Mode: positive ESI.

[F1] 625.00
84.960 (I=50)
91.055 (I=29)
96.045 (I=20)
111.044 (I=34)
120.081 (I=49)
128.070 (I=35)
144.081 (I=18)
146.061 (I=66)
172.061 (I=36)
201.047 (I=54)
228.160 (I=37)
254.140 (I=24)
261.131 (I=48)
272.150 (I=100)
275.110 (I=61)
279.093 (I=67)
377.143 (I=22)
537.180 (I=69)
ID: Reads as inorganic or metal-containing ion. A better scan would help confirm this. Estimated probability 0.78. Retention 2.7 min.

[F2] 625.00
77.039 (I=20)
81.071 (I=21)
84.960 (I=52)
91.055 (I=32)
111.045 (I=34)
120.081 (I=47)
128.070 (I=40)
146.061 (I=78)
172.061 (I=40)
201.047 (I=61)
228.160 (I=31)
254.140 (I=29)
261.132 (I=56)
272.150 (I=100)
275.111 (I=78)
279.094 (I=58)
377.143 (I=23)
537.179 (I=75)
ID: Reads as inorganic or metal-containing ion. A better scan would help confirm this. Estimated probability 0.78. Retention 2.7 min.

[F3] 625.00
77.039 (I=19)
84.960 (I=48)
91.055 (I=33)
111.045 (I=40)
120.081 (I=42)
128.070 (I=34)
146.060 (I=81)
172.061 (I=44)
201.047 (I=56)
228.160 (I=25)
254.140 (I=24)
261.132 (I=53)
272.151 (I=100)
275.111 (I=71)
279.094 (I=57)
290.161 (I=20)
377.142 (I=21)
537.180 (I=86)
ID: Reads as inorganic or metal-containing ion. A better scan would help confirm this. Estimated probability 0.78. Retention 2.7 min.

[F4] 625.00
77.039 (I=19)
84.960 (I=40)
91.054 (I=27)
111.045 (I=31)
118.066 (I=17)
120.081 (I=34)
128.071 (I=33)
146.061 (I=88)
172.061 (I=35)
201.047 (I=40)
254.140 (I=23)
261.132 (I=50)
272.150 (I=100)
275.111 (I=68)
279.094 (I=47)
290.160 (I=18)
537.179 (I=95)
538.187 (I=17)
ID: Reads as inorganic or metal-containing ion. A better scan would help confirm this. Estimated probability 0.78. Retention 2.7 min.

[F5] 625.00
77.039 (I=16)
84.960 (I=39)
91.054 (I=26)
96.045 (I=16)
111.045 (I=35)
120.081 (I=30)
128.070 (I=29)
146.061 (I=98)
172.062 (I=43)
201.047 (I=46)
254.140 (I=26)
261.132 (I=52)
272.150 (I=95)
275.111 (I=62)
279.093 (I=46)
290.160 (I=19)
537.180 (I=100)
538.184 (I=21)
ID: Reads as inorganic or metal-containing ion. A better scan would help confirm this. Estimated probability 0.78. Retention 2.7 min.

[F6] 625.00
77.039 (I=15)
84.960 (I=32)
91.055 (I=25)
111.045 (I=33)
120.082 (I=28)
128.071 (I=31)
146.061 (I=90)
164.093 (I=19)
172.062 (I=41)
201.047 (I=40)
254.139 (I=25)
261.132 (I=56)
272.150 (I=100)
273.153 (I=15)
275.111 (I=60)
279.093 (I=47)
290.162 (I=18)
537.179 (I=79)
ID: Reads as inorganic or metal-containing ion. A better scan would help confirm this. Estimated probability 0.78. Retention 2.7 min.

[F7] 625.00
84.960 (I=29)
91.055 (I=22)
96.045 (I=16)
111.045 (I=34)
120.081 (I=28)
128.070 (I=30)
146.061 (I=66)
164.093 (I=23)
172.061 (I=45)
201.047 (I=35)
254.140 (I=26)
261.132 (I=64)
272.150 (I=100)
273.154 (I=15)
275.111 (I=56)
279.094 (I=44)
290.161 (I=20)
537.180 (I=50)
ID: Reads as inorganic or metal-containing ion. A better scan would help confirm this. Estimated probability 0.78. Retention 2.7 min.

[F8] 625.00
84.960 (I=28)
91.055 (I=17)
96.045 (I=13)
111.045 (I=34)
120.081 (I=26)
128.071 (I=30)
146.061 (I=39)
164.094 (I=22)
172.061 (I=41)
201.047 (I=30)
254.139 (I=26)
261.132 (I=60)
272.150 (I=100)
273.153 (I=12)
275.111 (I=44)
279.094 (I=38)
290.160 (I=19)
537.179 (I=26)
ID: Reads as inorganic or metal-containing ion. A better scan would help confirm this. Estimated probability 0.78. Retention 2.7 min.

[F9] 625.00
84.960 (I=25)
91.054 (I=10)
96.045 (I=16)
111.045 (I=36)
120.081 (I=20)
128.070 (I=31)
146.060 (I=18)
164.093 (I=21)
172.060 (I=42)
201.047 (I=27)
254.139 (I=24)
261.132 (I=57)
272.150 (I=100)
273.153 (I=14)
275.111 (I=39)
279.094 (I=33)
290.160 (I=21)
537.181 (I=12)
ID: Reads as inorganic or metal-containing ion. A better scan would help confirm this. Estimated probability 0.78. Retention 2.7 min.

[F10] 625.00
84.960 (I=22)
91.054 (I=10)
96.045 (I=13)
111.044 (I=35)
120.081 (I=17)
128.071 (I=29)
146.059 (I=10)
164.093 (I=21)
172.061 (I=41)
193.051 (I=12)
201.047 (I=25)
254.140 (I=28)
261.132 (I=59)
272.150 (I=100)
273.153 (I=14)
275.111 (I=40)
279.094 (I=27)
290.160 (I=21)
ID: Reads as inorganic or metal-containing ion. A better scan would help confirm this. Estimated probability 0.78. Retention 2.7 min.

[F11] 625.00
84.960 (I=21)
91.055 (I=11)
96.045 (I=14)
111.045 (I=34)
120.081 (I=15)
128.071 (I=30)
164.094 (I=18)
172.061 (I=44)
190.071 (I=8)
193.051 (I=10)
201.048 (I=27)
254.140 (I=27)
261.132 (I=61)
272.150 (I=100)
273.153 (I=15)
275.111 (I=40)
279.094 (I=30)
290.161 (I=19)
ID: Reads as inorganic or metal-containing ion. A better scan would help confirm this. Estimated probability 0.78. Retention 2.7 min.

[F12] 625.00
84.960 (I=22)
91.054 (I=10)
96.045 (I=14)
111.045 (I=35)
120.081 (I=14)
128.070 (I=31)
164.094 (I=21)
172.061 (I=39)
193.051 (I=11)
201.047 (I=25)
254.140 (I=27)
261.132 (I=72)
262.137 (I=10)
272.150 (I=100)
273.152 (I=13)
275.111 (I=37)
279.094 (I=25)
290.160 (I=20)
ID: Reads as inorganic or metal-containing ion. A better scan would help confirm this. Estimated probability 0.78. Retention 2.7 min.

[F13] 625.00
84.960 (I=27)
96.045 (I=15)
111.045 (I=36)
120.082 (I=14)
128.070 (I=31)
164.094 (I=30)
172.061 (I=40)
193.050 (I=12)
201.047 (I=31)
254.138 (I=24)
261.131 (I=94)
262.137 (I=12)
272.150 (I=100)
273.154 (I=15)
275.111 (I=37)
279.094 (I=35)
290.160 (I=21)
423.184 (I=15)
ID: Reads as inorganic or metal-containing ion. A better scan would help confirm this. Estimated probability 0.78. Retention 2.7 min.

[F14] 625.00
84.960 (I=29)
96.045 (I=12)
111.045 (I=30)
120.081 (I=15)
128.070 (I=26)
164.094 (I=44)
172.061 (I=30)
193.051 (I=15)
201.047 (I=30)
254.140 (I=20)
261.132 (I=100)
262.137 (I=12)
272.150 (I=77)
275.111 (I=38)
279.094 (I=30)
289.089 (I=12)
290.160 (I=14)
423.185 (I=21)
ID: Reads as inorganic or metal-containing ion. A better scan would help confirm this. Estimated probability 0.78. Retention 2.7 min.

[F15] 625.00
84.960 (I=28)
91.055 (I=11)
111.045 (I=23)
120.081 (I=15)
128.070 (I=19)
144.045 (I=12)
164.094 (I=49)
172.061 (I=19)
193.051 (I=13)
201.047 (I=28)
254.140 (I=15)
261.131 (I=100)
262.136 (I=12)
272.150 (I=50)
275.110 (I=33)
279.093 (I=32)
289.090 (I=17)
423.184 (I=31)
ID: Reads as inorganic or metal-containing ion. A better scan would help confirm this. Estimated probability 0.78. Retention 2.7 min.

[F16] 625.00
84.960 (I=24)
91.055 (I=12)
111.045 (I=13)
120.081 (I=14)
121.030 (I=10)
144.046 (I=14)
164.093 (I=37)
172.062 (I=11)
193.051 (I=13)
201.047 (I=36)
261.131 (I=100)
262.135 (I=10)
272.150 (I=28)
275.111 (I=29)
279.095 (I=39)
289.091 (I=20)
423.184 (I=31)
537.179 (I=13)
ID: Reads as inorganic or metal-containing ion. A better scan would help confirm this. Estimated probability 0.78. Retention 2.7 min.

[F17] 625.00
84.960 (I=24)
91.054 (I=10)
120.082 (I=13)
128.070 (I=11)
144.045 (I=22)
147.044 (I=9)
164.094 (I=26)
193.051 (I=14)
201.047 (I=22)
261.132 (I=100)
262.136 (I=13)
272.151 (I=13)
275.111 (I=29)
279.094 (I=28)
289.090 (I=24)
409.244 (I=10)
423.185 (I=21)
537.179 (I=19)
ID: Reads as inorganic or metal-containing ion. A better scan would help confirm this. Estimated probability 0.78. Retention 2.8 min.

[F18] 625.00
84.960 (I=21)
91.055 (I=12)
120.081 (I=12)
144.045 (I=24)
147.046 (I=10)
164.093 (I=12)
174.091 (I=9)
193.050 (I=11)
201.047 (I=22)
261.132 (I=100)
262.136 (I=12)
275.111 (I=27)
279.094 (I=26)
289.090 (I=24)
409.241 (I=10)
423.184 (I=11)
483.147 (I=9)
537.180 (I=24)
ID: Reads as inorganic or metal-containing ion. A better scan would help confirm this. Estimated probability 0.78. Retention 2.8 min.

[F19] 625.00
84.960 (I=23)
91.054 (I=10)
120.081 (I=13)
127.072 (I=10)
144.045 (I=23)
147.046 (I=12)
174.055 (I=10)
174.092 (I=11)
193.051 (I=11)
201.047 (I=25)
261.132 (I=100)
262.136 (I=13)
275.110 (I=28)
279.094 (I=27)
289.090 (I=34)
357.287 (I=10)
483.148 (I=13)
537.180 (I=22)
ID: Reads as inorganic or metal-containing ion. A better scan would help confirm this. Estimated probability 0.78. Retention 2.8 min.

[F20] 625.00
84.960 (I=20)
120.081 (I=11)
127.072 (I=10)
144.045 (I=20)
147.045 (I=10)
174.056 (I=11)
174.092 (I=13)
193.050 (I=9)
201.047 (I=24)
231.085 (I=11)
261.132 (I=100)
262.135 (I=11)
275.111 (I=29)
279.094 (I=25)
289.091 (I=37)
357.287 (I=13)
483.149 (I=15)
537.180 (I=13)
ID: Reads as inorganic or metal-containing ion. A better scan would help confirm this. Estimated probability 0.78. Retention 2.8 min.

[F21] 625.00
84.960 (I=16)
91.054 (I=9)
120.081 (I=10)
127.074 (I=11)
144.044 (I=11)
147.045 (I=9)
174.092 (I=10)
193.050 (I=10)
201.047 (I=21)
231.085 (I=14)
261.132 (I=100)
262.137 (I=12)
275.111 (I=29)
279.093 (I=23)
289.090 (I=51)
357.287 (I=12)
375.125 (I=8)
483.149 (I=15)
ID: Reads as inorganic or metal-containing ion. A better scan would help confirm this. Estimated probability 0.78. Retention 2.8 min.

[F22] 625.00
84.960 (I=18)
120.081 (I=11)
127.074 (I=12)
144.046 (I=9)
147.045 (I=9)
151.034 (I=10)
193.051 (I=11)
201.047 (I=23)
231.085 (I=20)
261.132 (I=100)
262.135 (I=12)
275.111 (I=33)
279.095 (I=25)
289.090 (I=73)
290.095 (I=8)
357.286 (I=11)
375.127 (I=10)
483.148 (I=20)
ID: Reads as inorganic or metal-containing ion. A better scan would help confirm this. Estimated probability 0.78. Retention 2.8 min.

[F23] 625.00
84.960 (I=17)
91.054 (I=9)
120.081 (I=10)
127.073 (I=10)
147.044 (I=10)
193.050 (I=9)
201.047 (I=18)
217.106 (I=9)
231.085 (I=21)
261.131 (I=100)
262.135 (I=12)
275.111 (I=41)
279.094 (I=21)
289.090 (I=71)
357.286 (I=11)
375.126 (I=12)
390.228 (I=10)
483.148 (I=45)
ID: Reads as inorganic or metal-containing ion. A better scan would help confirm this. Estimated probability 0.78. Retention 2.8 min.

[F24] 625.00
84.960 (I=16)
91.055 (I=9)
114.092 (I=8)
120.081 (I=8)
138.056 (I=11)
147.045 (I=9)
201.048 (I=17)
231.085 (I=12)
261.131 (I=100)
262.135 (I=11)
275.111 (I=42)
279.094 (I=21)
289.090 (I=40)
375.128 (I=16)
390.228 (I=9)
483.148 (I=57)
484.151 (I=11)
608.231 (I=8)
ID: Reads as inorganic or metal-containing ion. A better scan would help confirm this. Estimated probability 0.78. Retention 2.8 min.

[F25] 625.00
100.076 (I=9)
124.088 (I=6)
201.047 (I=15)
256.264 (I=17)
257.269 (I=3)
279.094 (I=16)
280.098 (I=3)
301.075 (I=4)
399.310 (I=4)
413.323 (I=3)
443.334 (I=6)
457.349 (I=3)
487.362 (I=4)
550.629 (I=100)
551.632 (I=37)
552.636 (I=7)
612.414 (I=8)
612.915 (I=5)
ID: Reads as siloxane background ion. A better scan would help confirm this. Estimated probability 0.93. Retention 12.4 min.

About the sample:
Source given for the study: cover crops
Sample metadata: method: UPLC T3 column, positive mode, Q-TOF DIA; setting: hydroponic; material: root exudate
Data set: CoverCrop RootExudates LCMS/MS DIA
